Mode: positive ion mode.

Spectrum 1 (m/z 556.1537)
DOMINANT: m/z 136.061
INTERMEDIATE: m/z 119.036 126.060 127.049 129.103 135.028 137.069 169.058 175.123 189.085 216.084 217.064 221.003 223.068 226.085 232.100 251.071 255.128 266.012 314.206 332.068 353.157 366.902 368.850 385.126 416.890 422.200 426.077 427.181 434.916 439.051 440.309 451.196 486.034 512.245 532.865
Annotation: Best ion formula, uncertain: C20H27N7O10P+. Estimated probability 0.64. Retention 2.9 min.
Structure candidates for C20H26N7O10P [M+H]+, most likely first: Cc1cn(C2CC(OP(=O)(O)OCC3OC(n4cnc5c(N)ncnc54)CC3O)C(CO)O2)c(=O)[nH]c1=O (0.48) | not listed (0.52)
Fragment ions: 127.049: C5H7N2O2+ | 129.103: C6H13N2O+ | 135.028: C4H7O5+ | 136.061: C5H6N5+ | 314.206: C16H24N7+

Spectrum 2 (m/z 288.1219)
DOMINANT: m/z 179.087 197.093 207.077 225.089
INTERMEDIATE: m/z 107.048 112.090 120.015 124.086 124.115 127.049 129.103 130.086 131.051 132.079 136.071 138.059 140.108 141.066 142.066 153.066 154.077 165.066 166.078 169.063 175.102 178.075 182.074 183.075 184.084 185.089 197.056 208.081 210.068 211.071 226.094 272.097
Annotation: Ion C16H18NO4+, likely [M+H]+ of C16H17NO4; structure open. Retention 3.3 min.

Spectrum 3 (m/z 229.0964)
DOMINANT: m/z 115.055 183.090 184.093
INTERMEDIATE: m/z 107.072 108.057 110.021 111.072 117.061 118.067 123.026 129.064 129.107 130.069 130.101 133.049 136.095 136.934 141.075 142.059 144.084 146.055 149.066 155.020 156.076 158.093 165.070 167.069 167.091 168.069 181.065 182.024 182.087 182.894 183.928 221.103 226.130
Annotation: Best ion formula, uncertain: C13H13N2O2+. Much of the strong signal is not assigned to this ion. Retention 3.3 min.

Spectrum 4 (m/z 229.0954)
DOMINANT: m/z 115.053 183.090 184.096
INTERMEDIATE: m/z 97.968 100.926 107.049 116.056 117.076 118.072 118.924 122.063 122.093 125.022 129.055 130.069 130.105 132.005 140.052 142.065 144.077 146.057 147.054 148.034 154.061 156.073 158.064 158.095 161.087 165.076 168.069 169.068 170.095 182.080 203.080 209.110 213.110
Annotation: Ion C13H13N2O2+, likely [M+H]+ of C13H12N2O2; structure open. Estimated probability 0.86. Retention 3.3 min.
Fragment ions: 107.049: C7H7O+ | 115.053: C9H7+ | 142.065: C10H8N+ (C3H5NO2 lost) | 147.054: C8H7N2O+ (C5H6O lost) | 158.095: C11H12N+ (C2HNO2 lost) | 168.069: C11H8N2+• | 170.095: C12H12N+ (CHNO2 lost) | 183.090: C12H11N2+ (CH2O2 lost) | 203.080: C11H11N2O2+ (C2H2 lost)

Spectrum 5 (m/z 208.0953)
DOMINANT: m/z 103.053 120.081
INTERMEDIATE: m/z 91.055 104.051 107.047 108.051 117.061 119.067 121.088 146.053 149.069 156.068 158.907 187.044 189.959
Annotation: Ion C11H14NO3+, likely [M+H]+ of C11H13NO3; structure open. This scan alone may not settle the call. Estimated probability 0.93. Retention 3.6 min.
Structure candidates for C11H13NO3 [M+H]+, most likely first: N-acetylphenylalanine, CC(=O)NC(Cc1ccccc1)C(=O)O (0.31) | not listed (0.69)
Fragment ions: 103.053: C8H7+ | 120.081: C8H10N+ (C3H4O3 lost) | 121.088: C8H11N+•

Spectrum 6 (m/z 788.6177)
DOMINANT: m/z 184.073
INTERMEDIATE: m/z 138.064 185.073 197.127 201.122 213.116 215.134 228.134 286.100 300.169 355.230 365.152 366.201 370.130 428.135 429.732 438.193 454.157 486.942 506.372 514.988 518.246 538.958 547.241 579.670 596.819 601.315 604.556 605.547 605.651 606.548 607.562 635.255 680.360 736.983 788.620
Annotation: A weak lead: PC 36:1, C44H86NO8P, [M+H]+. This scan alone may not settle the call. Estimated probability 0.68. Retention 4.9 min.
Fragment ions: 228.134: C8H23NO4P+ | 300.169: C15H27NO3P+ | 366.201: C16H33NO6P+ | 605.547: C39H73O4+ | 607.562: C39H75O4+ | 788.620: C44H87NO8P+ (precursor)

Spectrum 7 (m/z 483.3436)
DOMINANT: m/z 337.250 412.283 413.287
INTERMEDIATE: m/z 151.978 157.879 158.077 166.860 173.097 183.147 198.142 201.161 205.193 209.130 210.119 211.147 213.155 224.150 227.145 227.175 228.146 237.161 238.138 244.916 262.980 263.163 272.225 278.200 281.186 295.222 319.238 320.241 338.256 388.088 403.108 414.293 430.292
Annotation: Tentatively glycocholic acid, CC(CCC(=O)NCC(=O)O)C1CCC2C3C(O)CC4CC(O)CCC4(C)C3CC(O)C12C or a related isomer (C26H43NO6, [M+NH4]+). This scan alone may not settle the call. Estimated probability 0.59. Retention 5.1 min.
Structure candidates for C26H43NO6 [M+NH4]+, most likely first: glycocholic acid, CC(CCC(=O)NCC(=O)O)C1CCC2C3C(O)CC4CC(O)CCC4(C)C3CC(O)C12C (0.24) | CC(CCC(=O)NCC(=O)O)C1CCC2C3(O)CCC4CC(O)CCC4(C)C3CC(O)C12C (0.07) | not listed (0.69)
Fragment ions: 183.147: C10H19N2O+ | 205.193: C15H25+ | 209.130: C16H17+ | 211.147: C16H19+ | 224.150: C9H22NO5+ | 227.175: C12H23N2O2+ | 237.161: C13H21N2O2+ | 263.163: C16H23O3+ | 281.186: C15H25N2O3+ | 295.222: C13H31N2O5+ | 319.238: C19H31N2O2+ | 320.241: C16H34NO5+ | 337.250: C24H33O+ | 412.283: C26H38NO3+ (H9NO3 lost) | 430.292: C26H40NO4+ (2 H2O + NH3 lost)

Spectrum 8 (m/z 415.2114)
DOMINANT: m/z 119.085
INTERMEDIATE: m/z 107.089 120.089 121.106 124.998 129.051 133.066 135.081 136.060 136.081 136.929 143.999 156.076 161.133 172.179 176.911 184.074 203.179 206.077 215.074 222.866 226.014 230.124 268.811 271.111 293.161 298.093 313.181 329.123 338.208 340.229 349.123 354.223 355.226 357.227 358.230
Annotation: Best ion formula, uncertain: C24H31O6+. This scan alone may not settle the call. Much of the strong signal is not assigned to this ion. Retention 5.2 min.

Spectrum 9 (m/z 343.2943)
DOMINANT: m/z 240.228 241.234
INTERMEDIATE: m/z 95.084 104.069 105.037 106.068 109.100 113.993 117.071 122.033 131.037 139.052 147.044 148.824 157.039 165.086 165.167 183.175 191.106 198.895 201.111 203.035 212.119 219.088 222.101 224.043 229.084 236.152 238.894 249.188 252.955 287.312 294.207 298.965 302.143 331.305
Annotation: Best ion formula, uncertain: C19H39N2O3+. Much of the strong signal is not assigned to this ion. Retention 5.5 min.

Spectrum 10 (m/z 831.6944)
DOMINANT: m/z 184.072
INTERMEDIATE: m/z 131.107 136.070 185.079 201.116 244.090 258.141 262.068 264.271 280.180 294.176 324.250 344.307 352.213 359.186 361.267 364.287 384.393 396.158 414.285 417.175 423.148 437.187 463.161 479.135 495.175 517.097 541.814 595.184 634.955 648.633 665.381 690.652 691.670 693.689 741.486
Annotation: A weak lead: SM 42:1;O3, C47H95N2O7P, [M+H]+. This scan alone may not settle the call. Estimated probability 0.66. Retention 5.6 min.
Fragment ions: 131.107: C7H15O2+ | 185.079: C9H13O4+ | 324.250: C19H34NO3+ | 690.652: C41H89NO4P+ | 691.670: C44H87N2O3+

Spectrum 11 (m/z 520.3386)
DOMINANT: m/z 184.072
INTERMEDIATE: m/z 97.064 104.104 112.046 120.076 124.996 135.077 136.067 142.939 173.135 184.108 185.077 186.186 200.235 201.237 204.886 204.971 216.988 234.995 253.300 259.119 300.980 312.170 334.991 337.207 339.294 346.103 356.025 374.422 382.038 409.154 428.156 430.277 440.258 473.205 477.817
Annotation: Ion C26H51NO7P+, likely [M+H]+ of C26H50NO7P; structure open. Retention 5.7 min.

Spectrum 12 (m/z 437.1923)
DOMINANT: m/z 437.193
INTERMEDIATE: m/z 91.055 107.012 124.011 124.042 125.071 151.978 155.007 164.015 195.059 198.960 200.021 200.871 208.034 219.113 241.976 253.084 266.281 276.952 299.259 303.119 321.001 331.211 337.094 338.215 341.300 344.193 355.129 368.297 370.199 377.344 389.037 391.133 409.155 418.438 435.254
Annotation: Best ion formula, uncertain: C24H30NaO6+. This ion alone may not settle the call. Retention 6.0 min.

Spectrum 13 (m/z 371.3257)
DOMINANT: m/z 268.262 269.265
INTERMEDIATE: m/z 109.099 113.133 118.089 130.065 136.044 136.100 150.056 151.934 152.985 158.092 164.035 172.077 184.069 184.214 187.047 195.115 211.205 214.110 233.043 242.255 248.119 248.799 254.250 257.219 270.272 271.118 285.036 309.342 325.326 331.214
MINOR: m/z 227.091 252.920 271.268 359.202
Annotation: Best ion formula, uncertain: C21H43N2O3+. Estimated probability 0.83. Retention 6.1 min.
Fragment ions: 113.133: C8H17+ | 130.065: C9H8N+ | 211.205: C14H27O+ | 268.262: C17H34NO+

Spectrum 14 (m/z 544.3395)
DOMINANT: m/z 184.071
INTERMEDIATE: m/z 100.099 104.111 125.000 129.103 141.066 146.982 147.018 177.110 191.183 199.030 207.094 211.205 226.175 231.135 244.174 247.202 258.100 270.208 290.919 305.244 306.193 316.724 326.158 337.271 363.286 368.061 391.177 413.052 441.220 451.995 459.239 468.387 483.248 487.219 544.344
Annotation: Ion C28H51NO7P+, likely [M+H]+ of C28H50NO7P; structure open. This scan alone may not settle the call. Estimated probability 0.75. Retention 6.1 min.
Fragment ions: 125.000: C2H6O4P+ | 211.205: C14H27O+ | 337.271: C21H37O3+ | 363.286: C23H39O3+

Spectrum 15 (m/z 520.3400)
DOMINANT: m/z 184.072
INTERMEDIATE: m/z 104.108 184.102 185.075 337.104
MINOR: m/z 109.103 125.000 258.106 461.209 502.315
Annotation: Best ion formula, uncertain: C26H51NO7P+. Estimated probability 0.67. Retention 6.1 min.
Fragment ions: 104.108: C5H14NO+

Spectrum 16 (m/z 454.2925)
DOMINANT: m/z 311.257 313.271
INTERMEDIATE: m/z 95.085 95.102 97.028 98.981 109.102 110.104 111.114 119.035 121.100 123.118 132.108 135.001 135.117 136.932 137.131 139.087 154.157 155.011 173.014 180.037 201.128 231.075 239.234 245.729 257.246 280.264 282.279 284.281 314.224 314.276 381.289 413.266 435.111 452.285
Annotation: Best ion formula, uncertain: C21H45NO7P+. This scan alone may not settle the call. Estimated probability 0.86. Retention 6.2 min.
Fragment ions: 95.085: C7H11+ | 97.028: C5H5O2+ | 121.100: C9H13+ | 135.117: C10H15+ | 137.131: C10H17+ | 154.157: C10H20N+ | 201.128: C14H17O+ | 257.246: C16H33O2+ | 280.264: C18H34NO+ | 282.279: C18H36NO+ | 311.257: C19H35O3+ | 313.271: C19H37O3+ | 413.266: C19H42O7P+ (C2H3N lost)

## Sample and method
Species: Homo sapiens
Mass spectrometer: maXis
Study design: Sputum from cystic fibrosis patients was cultured at different pH values (5 to 8.5) to see how pH changes the sputum metabolome. Each patient sample is compared across the pH series, with uncultured sputum and a control series (Con) also included.
This injection: material: cystic fibrosis sputum; clinical group: cystic fibrosis; dose: pH 7.5; treatment: culture in medium at set pH
Project: WinCF pH Experiment Dec 2015
